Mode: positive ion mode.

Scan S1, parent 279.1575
65.923|10
104.864|10
105.070|9 = C8H9+
109.027|8
111.041|8
119.074|8
121.025|10
122.033|8
129.070|10 = C10H9+
149.023|100 = C8H5O3+
150.028|10
151.153|8
178.076|15
180.082|9
192.094|9
203.083|14
204.092|12
205.103|8
215.025|8
217.097|8
218.110|15
252.097|9
Call: Tentatively Dibutyl phthalate, CCCCOC(=O)c1ccccc1C(=O)OCCCC or a related isomer (C16H22O4, [M+H]+). Likely class: Benzene and substituted derivatives. Observed at 7.1 min.
Ranked candidates for C16H22O4 [M+H]+: Butyl isobutyl phthalate, CCCCOC(=O)c1ccccc1C(=O)OCC(C)C 0.05 | Octyl hydrogen phthalate, CCCCCCCCOC(=O)c1ccccc1C(=O)O 0.04 | Dibutyl phthalate, CCCCOC(=O)c1ccccc1C(=O)OCCCC 0.03 | other 0.88

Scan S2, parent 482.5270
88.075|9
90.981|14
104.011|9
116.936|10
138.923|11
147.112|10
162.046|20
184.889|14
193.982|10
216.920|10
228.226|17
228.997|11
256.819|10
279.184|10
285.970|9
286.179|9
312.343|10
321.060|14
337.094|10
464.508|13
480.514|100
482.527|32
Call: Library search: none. No formula scored well. Observed at 11.0 min.

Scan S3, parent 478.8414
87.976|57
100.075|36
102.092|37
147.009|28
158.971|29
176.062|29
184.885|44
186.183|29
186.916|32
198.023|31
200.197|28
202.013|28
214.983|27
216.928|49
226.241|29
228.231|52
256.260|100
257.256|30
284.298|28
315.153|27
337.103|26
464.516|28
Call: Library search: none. No formula scored well. Observed at 11.0 min.

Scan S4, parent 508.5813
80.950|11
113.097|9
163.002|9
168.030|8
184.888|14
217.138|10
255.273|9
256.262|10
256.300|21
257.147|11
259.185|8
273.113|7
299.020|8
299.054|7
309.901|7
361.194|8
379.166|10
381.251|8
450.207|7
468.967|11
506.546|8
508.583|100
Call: Best ion formula, uncertain: C35H74N+. Observed at 9.0 min.

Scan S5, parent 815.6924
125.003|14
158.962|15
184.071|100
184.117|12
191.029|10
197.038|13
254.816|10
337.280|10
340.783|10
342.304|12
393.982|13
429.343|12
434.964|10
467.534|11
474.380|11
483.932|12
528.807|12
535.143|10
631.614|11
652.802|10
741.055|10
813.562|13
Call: Best ion formula, uncertain: C47H96N2O6P+. This scan alone may not settle the call. Some main peaks are unassigned, so the spectrum may be mixed. Observed at 8.8 min.

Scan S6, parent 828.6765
104.005|7
104.102|9
112.021|10
125.005|8
184.073|100 = C5H15NO4P+
190.044|7
206.903|10
216.928|7
233.096|7 = C17H13O+
244.943|7
270.969|7
288.931|7
312.837|8
319.120|8
394.875|8
405.749|8
412.859|7
446.831|8
476.839|7
632.799|7
726.591|7
797.685|9
Call: Best ion formula, uncertain: C48H95NO7P+. This scan alone may not settle the call. Observed at 9.2 min.

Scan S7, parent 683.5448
142.945|8
164.917|7
176.066|7
216.921|7
216.947|7
226.945|7
260.005|7
270.119|6
270.966|8
297.132|7 = C15H21O6+
338.991|7
349.953|10
351.938|7
353.267|100 = C21H37O4+
354.269|20
355.277|8
448.758|7
499.271|7
508.857|8
551.317|10
567.345|8
681.322|7
Call: Best ion formula, uncertain: C40H75O8+. Observed at 8.1 min.

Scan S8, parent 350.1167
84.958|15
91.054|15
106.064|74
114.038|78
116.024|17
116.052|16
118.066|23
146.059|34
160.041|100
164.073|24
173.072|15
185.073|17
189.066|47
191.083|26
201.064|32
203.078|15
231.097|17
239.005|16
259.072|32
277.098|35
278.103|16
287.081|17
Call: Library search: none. No formula scored well. Observed at 4.2 min.

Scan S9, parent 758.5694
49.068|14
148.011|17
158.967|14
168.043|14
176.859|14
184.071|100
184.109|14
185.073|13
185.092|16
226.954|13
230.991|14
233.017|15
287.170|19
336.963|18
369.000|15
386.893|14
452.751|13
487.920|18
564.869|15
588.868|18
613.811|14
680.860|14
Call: Best ion formula, uncertain: C42H81NO8P+. Some main peaks are unassigned, so the spectrum may be mixed. Observed at 8.2 min.

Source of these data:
MS platform: maXis
Run type: blank
Method: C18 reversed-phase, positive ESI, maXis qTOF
Dataset: Cross Sectional CF Sputum Samples
Repository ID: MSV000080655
